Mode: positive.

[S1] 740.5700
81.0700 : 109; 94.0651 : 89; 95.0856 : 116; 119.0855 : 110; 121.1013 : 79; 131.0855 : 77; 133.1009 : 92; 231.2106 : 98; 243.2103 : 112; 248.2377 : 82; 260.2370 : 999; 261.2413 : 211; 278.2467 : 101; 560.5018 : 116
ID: A weak lead: HexCer 36:3;O3, C42H77NO9, [M+H]+. Estimated probability 0.73. RT = 355 s.
Annotated peaks: m/z 560.5018 C36H66NO3+; m/z 278.2467 C18H32NO+; m/z 260.2370 C18H30N+; m/z 248.2377 C17H30N+; m/z 243.2103 C18H27+; m/z 231.2106 C17H27+; m/z 133.1009 C10H13+; m/z 131.0855 C10H11+; m/z 121.1013 C9H13+; m/z 119.0855 C9H11+; m/z 95.0856 C7H11+; m/z 94.0651 C6H8N+; m/z 81.0700 C6H9+

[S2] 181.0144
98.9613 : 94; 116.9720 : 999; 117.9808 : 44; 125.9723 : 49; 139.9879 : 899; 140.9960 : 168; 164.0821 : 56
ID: Reads as inorganic or metal-containing ion. Estimated probability 0.80. RT = 359 s

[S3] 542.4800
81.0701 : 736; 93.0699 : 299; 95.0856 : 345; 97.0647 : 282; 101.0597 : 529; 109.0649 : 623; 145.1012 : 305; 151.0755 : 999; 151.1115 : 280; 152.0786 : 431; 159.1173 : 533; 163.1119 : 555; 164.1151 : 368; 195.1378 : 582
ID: Tentative formulas, best first: C32H64NO5+ (score 0.17, explains 86%). Low-mass fragments fit 159.1173 C12H15+, 145.1012 C11H13+, 95.0856 C7H11+, 93.0699 C7H9+, 81.0701 C6H9+. RT = 358 s

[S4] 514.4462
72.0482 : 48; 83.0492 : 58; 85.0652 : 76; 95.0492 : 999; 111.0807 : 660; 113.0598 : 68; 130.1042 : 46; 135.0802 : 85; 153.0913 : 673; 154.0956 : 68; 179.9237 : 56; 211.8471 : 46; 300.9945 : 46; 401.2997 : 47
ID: Tentative formulas, best first: C30H60NO5+ (score 0.81, explains 66%). Assuming C30H60NO5+: fragments: 153.0913 C9H13O2+, 135.0802 C9H11O+, 113.0598 C6H9O2+, 111.0807 C7H11O+, 95.0492 C6H7O+, 85.0652 C5H9O+, 83.0492 C5H7O+. RT = 366 s

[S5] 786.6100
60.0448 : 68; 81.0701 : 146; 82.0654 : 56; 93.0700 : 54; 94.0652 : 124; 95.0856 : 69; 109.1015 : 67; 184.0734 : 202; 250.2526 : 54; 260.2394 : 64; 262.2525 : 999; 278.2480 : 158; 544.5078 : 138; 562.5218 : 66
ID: A weak lead: HexCer 38:2;O4, C44H83NO10, [M+H]+. A better scan would help confirm this. Estimated probability 0.60. RT = 370 s.
Annotated peaks: m/z 562.5218 C36H68NO3+; m/z 544.5078 C36H66NO2+; m/z 278.2480 C18H32NO+; m/z 262.2525 C18H32N+; m/z 250.2526 C17H32N+; m/z 184.0734 C9H12O4+•; m/z 109.1015 C8H13+; m/z 95.0856 C7H11+; m/z 94.0652 C6H8N+; m/z 93.0700 C7H9+; m/z 82.0654 C5H8N+; m/z 81.0701 C6H9+; m/z 60.0448 C2H6NO+

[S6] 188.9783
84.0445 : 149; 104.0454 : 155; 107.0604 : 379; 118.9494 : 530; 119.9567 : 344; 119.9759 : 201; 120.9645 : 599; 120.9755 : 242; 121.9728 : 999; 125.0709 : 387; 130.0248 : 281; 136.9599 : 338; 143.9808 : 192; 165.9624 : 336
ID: Reads as inorganic or metal-containing ion. Estimated probability 0.80. RT = 366 s

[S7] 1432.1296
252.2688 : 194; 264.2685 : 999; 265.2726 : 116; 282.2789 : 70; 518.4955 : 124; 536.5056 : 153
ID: Ion formula probably C80H155N2O18+. Estimated probability 0.54. RT = 366 s.
Annotated peaks: m/z 518.4955 C34H64NO2+; m/z 282.2789 C18H36NO+; m/z 264.2685 C18H34N+; m/z 252.2688 C17H34N+

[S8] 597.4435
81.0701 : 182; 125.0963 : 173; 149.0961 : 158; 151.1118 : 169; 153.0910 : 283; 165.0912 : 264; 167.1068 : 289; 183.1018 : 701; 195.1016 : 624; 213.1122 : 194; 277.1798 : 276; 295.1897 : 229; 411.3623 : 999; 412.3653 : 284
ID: Low-mass fragments fit 125.0963 C8H13O+, 81.0701 C6H9+. RT = 366 s

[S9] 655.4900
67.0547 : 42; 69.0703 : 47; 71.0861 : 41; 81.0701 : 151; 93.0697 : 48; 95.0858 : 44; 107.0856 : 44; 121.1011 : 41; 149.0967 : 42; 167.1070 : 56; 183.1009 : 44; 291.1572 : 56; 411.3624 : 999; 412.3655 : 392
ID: Ion formula probably C39H68NaO6+. RT = 369 s.
Annotated peaks: m/z 291.1572 C15H24NaO4+; m/z 183.1009 C10H15O3+; m/z 167.1070 C10H15O2+; m/z 149.0967 C10H13O+; m/z 121.1011 C9H13+; m/z 107.0856 C8H11+; m/z 95.0858 C7H11+; m/z 93.0697 C7H9+; m/z 81.0701 C6H9+; m/z 71.0861 C5H11+; m/z 69.0703 C5H9+; m/z 67.0547 C5H7+

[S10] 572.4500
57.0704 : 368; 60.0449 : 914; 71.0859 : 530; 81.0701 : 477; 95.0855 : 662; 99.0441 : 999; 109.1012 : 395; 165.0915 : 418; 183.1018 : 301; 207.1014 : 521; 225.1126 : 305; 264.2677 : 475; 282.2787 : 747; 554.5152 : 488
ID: Ion formula probably C32H62NO7+. Estimated probability 0.78. RT = 353 s.
Annotated peaks: m/z 282.2787 C18H36NO+; m/z 264.2677 C18H34N+; m/z 225.1126 C12H17O4+; m/z 207.1014 C12H15O3+; m/z 183.1018 C10H15O3+; m/z 165.0915 C10H13O2+; m/z 109.1012 C8H13+; m/z 99.0441 C5H7O2+; m/z 95.0855 C7H11+; m/z 81.0701 C6H9+; m/z 71.0859 C5H11+; m/z 57.0704 C4H9+

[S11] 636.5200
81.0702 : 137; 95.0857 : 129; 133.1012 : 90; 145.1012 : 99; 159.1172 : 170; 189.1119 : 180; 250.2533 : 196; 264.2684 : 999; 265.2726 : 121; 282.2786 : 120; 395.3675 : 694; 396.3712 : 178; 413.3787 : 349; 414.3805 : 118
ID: Ion formula probably C38H70NO6+. Estimated probability 0.81. RT = 361 s.
Annotated peaks: m/z 413.3787 C29H49O+; m/z 282.2786 C18H36NO+; m/z 264.2684 C18H34N+; m/z 250.2533 C17H32N+; m/z 189.1119 C9H17O4+; m/z 159.1172 C12H15+; m/z 145.1012 C11H13+; m/z 133.1012 C10H13+; m/z 95.0857 C7H11+; m/z 81.0702 C6H9+

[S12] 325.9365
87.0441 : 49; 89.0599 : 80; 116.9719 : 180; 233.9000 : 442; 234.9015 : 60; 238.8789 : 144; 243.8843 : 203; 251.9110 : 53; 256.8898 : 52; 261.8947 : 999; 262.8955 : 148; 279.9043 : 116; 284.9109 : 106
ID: Reads as inorganic or metal-containing ion. Estimated probability 0.80. RT = 365 s

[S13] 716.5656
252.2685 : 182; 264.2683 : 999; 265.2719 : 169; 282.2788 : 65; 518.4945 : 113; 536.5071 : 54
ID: Likely the lipid HexCer 34:1;O3 (C40H77NO9, [M+H]+). Estimated probability 0.73. RT = 362 s.
Annotated peaks: m/z 536.5071 C34H66NO3+; m/z 518.4945 C34H64NO2+; m/z 282.2788 C18H36NO+; m/z 264.2683 C18H34N+; m/z 252.2685 C17H34N+

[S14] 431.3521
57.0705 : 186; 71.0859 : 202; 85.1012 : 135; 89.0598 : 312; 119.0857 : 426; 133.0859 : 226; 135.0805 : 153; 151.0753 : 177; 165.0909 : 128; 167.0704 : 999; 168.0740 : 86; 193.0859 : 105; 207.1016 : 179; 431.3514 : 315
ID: Likely formula C28H46O3 ([M+H]+, ion C28H47O3+). Estimated probability 0.72. RT = 370 s.
Annotated peaks: m/z 431.3514 C28H47O3+ precursor; m/z 207.1016 C12H15O3+; m/z 193.0859 C11H13O3+; m/z 167.0704 C9H11O3+; m/z 165.0909 C10H13O2+; m/z 151.0753 C9H11O2+; m/z 135.0805 C9H11O+; m/z 119.0857 C9H11+; m/z 85.1012 C6H13+; m/z 71.0859 C5H11+; m/z 57.0705 C4H9+
Ranked candidates for C28H46O3 [M+H]+: CC(=CCC1=C(O)C(C)=C(C)C(=O)C1=O)CCCC(C)CCCC(C)CCCC(C)C, p=0.25; CC1=C(C)C2=C(CCC(C)(CCCC(C)CCCC(C)CCCC(C)C)O2)C(=O)C1=O, p=0.19; 2-hexadecyl-2,7,8-trimethyl-3,4-dihydrochromene-5,6-dione, CCCCCCCCCCCCCCCCC1(C)CCC2=C(O1)C(C)=C(C)C(=O)C2=O, p=0.03; something else, p=0.53

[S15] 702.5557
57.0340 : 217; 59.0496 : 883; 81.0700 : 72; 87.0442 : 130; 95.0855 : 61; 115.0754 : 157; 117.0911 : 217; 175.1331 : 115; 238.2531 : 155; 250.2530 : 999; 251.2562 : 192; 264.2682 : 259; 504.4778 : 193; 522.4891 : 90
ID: Likely formula C39H75NO9 ([M+H]+, ion C39H76NO9+). Estimated probability 0.98. RT = 354 s.
Annotated peaks: m/z 522.4891 C33H64NO3+; m/z 504.4778 C33H62NO2+; m/z 264.2682 C18H34N+; m/z 250.2530 C17H32N+; m/z 238.2531 C16H32N+; m/z 175.1331 C9H19O3+; m/z 117.0911 C6H13O2+; m/z 115.0754 C6H11O2+; m/z 95.0855 C7H11+; m/z 87.0442 C4H7O2+; m/z 81.0700 C6H9+; m/z 59.0496 C3H7O+; m/z 57.0340 C3H5O+

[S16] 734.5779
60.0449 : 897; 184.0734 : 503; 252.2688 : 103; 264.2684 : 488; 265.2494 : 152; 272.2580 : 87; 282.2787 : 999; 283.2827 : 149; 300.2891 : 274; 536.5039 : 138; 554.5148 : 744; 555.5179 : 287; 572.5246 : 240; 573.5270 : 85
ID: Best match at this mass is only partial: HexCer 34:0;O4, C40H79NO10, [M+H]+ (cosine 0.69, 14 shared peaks). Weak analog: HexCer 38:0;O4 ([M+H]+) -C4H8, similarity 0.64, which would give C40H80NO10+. Tentative formulas, best first: C40H80NO10+ (score 0.67, explains 86%). Assuming C40H80NO10+: main product ions: 572.5246 C34H70NO5+, 554.5148 C34H68NO4+, 536.5039 C34H66NO3+, 300.2891 C18H38NO2+, 282.2787 C18H36NO+, 272.2580 C16H34NO2+, 264.2684 C18H34N+, 252.2688 C17H34N+, 60.0449 C2H6NO+. Mass differences fit C6H10O5 to 572.5246, C6H12O6 to 554.5148. RT = 353 s

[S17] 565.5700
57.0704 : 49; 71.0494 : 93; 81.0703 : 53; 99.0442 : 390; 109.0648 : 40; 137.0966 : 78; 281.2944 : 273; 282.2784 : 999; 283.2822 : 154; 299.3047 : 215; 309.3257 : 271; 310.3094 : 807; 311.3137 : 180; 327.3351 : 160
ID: Likely N-[2-(hexadecanoylamino)ethyl]octadecanamide, CCCCCCCCCCCCCCCCCC(=O)NCCNC(=O)CCCCCCCCCCCCCCC or a close isomer (C36H72N2O2, [M+H]+). Estimated probability 0.72. RT = 356 s.
Annotated peaks: m/z 327.3351 C20H43N2O+; m/z 310.3094 C20H40NO+; m/z 309.3257 C20H41N2+; m/z 299.3047 C18H39N2O+; m/z 282.2784 C18H36NO+; m/z 281.2944 C18H37N2+; m/z 137.0966 C9H13O+; m/z 109.0648 C7H9O+; m/z 99.0442 C5H7O2+; m/z 81.0703 C6H9+; m/z 71.0494 C4H7O+; m/z 57.0704 C4H9+
Ranked candidates for C36H72N2O2 [M+H]+: N-[2-(hexadecanoylamino)ethyl]octadecanamide, CCCCCCCCCCCCCCCCCC(=O)NCCNC(=O)CCCCCCCCCCCCCCC, p=0.72; something else, p=0.28

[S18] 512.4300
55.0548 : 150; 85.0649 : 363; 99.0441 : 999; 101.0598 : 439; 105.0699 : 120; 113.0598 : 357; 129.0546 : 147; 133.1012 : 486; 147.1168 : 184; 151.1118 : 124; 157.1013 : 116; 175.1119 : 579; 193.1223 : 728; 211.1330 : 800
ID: Likely formula C30H54O5 ([M+NH4]+, ion C30H58NO5+). Estimated probability 0.78. RT = 353 s.
Annotated peaks: m/z 211.1330 C12H19O3+; m/z 193.1223 C12H17O2+; m/z 175.1119 C12H15O+; m/z 157.1013 C12H13+; m/z 151.1118 C10H15O+; m/z 147.1168 C11H15+; m/z 133.1012 C10H13+; m/z 129.0546 C6H9O3+; m/z 113.0598 C6H9O2+; m/z 105.0699 C8H9+; m/z 101.0598 C5H9O2+; m/z 99.0441 C5H7O2+; m/z 85.0649 C5H9O+; m/z 55.0548 C4H7+

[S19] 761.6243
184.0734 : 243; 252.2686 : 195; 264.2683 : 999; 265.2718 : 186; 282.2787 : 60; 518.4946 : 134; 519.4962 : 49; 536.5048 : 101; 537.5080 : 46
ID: A weak lead: HexCer 36:1;O3, C42H81NO9, [M+NH4]+. Estimated probability 0.53. RT = 364 s.
Annotated peaks: m/z 536.5048 C34H66NO3+; m/z 282.2787 C18H36NO+; m/z 264.2683 C18H34N+; m/z 252.2686 C17H34N+; m/z 184.0734 C9H12O4+•

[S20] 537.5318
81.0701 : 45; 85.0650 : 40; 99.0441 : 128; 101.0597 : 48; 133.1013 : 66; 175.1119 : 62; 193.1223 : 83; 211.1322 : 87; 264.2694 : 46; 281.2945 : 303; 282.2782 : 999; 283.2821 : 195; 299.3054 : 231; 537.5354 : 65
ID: Tentatively N-[2-(hexadecanoylamino)ethyl]hexadecanamide, CCCCCCCCCCCCCCCC(=O)NCCNC(=O)CCCCCCCCCCCCCCC or a related isomer (C34H68N2O2, [M+H]+). Class: Fatty Acyls. Estimated probability 0.64. RT = 356 s.
Annotated peaks: m/z 537.5354 C34H69N2O2+ precursor; m/z 299.3054 C18H39N2O+; m/z 282.2782 C18H36NO+; m/z 281.2945 C18H37N2+; m/z 264.2694 C18H34N+; m/z 193.1223 C12H17O2+; m/z 175.1119 C12H15O+; m/z 133.1013 C10H13+; m/z 101.0597 C5H9O2+; m/z 99.0441 C5H7O2+; m/z 85.0650 C5H9O+; m/z 81.0701 C6H9+
Ranked candidates for C34H68N2O2 [M+H]+: N-[2-(hexadecanoylamino)ethyl]hexadecanamide, CCCCCCCCCCCCCCCC(=O)NCCNC(=O)CCCCCCCCCCCCCCC, p=0.64; something else, p=0.36

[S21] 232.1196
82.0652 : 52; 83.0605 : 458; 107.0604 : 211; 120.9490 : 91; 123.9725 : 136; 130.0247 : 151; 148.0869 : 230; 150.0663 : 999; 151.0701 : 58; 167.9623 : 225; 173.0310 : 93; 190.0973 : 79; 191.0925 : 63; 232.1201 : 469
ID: Likely formula C11H13N5O ([M+H]+, ion C11H14N5O+). Estimated probability 0.84. RT = 358 s.
Annotated peaks: m/z 232.1201 C11H14N5O+ precursor; m/z 191.0925 C9H11N4O+; m/z 190.0973 C10H12N3O+; m/z 150.0663 C7H8N3O+; m/z 148.0869 C8H10N3+; m/z 107.0604 C6H7N2+; m/z 83.0605 C4H7N2+; m/z 82.0652 C5H8N+

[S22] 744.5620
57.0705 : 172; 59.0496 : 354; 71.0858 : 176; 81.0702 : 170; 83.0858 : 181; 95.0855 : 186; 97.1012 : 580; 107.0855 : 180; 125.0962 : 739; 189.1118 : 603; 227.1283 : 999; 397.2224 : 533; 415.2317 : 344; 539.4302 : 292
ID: Ion formula probably C41H78NO10+. RT = 361 s.
Annotated peaks: m/z 539.4302 C32H59O6+; m/z 415.2317 C21H35O8+; m/z 397.2224 C21H33O7+; m/z 227.1283 C12H19O4+; m/z 189.1118 C9H17O4+; m/z 125.0962 C8H13O+; m/z 107.0855 C8H11+; m/z 97.1012 C7H13+; m/z 95.0855 C7H11+; m/z 83.0858 C6H11+; m/z 81.0702 C6H9+; m/z 71.0858 C5H11+; m/z 59.0496 C3H7O+; m/z 57.0705 C4H9+

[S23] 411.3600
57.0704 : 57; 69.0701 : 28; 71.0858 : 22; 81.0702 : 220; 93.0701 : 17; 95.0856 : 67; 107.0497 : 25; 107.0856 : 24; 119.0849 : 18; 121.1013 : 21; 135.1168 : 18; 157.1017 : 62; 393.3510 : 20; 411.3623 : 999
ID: Likely formula C29H46O ([M+H]+, ion C29H47O+). Class: Steroids and steroid derivatives. Estimated probability 0.78. RT = 365 s.
Annotated peaks: m/z 411.3623 C29H47O+ precursor; m/z 393.3510 C29H45+; m/z 157.1017 C12H13+; m/z 135.1168 C10H15+; m/z 121.1013 C9H13+; m/z 119.0849 C9H11+; m/z 107.0856 C8H11+; m/z 107.0497 C7H7O+; m/z 95.0856 C7H11+; m/z 93.0701 C7H9+; m/z 81.0702 C6H9+; m/z 71.0858 C5H11+; m/z 69.0701 C5H9+; m/z 57.0704 C4H9+
Ranked candidates: Stigmasta-3,5-dien-7-one, CCC(CCC(C)C1CCC2C3C(=O)C=C4C=CCCC4(C)C3CCC12C)C(C)C as [M+H]+, p=0.32; CCC(CCC(C)C1CCC2C3C(=O)C=C4CC(O)CCC4(C)C3CCC12C)C(C)C as [M+H-H2O]+, p=0.06; Stigmasta-4,6-dien-3-one, CCC(CCC(C)C1CCC2C3C=CC4=CC(=O)CCC4(C)C3CCC12C)C(C)C as [M+H]+, p=0.04; something else, p=0.58

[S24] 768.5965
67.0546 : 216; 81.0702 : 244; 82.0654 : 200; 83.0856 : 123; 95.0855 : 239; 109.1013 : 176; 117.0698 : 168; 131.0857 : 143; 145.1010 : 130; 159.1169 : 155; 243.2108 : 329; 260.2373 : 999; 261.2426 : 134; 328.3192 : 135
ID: A weak lead: HexCer 38:3;O3, C44H81NO9, [M+H]+. Estimated probability 0.87. RT = 354 s.
Annotated peaks: m/z 328.3192 C20H42NO2+; m/z 260.2373 C18H30N+; m/z 243.2108 C18H27+; m/z 159.1169 C12H15+; m/z 145.1010 C11H13+; m/z 131.0857 C10H11+; m/z 117.0698 C9H9+; m/z 109.1013 C8H13+; m/z 95.0855 C7H11+; m/z 83.0856 C6H11+; m/z 82.0654 C5H8N+; m/z 81.0702 C6H9+; m/z 67.0546 C5H7+

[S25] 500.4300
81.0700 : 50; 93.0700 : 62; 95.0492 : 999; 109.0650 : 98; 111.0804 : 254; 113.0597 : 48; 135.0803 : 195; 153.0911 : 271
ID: Tentative formulas, best first: C29H58NO5+ (score 0.85, explains 95%). Assuming C29H58NO5+: main product ions: 153.0911 C9H13O2+, 135.0803 C9H11O+, 113.0597 C6H9O2+, 111.0804 C7H11O+, 109.0650 C7H9O+, 95.0492 C6H7O+, 93.0700 C7H9+, 81.0700 C6H9+. RT = 354 s

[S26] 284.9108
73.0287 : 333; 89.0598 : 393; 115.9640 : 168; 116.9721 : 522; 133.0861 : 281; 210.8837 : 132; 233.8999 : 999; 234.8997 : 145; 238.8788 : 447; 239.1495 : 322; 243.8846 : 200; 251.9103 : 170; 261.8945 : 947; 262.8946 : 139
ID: Reads as inorganic or metal-containing ion. Estimated probability 0.80. RT = 355 s

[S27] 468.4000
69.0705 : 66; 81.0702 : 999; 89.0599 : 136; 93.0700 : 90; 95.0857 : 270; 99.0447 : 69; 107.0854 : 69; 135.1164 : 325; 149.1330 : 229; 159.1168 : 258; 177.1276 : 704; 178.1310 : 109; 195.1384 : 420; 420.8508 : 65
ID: Low-mass fragments fit 159.1168 C12H15+, 149.1330 C11H17+, 135.1164 C10H15+, 107.0854 C8H11+, 99.0447 C5H7O2+, 95.0857 C7H11+, 93.0700 C7H9+, 89.0599 C4H9O2+, 81.0702 C6H9+, 69.0705 C5H9+. RT = 355 s

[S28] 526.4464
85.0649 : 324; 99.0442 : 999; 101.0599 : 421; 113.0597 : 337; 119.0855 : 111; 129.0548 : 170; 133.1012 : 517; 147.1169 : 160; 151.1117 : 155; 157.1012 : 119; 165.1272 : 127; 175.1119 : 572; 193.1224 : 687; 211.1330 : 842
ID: Tentative formulas, best first: C31H60NO5+ (score 0.82, explains 94%). Assuming C31H60NO5+: peaks explained: 211.1330 C12H19O3+, 193.1224 C12H17O2+, 175.1119 C12H15O+, 165.1272 C11H17O+, 157.1012 C12H13+, 151.1117 C10H15O+, 147.1169 C11H15+, 133.1012 C10H13+, 129.0548 C6H9O3+, 119.0855 C9H11+, 113.0597 C6H9O2+, 101.0599 C5H9O2+, 99.0442 C5H7O2+, 85.0649 C5H9O+. RT = 363 s

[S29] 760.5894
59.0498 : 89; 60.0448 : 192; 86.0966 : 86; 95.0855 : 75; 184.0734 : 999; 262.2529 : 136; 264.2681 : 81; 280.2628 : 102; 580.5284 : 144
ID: Likely formula C42H82NO8P ([M+H]+, ion C42H83NO8P+). Class: Glycerophospholipids. A better scan would help confirm this. Estimated probability 0.81. RT = 361 s.
Annotated peaks: m/z 580.5284 C36H70NO4+; m/z 280.2628 C18H34NO+; m/z 264.2681 C18H34N+; m/z 262.2529 C18H32N+; m/z 184.0734 C5H15NO4P+; m/z 95.0855 C7H11+; m/z 86.0966 C5H12N+; m/z 60.0448 C2H6NO+; m/z 59.0498 C3H7O+

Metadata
Source: Homo sapiens
MS platform: Q Exactive
Extract: ethanol-water (9:1)
Method: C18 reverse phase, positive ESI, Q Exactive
Time: day 4
Material: feces
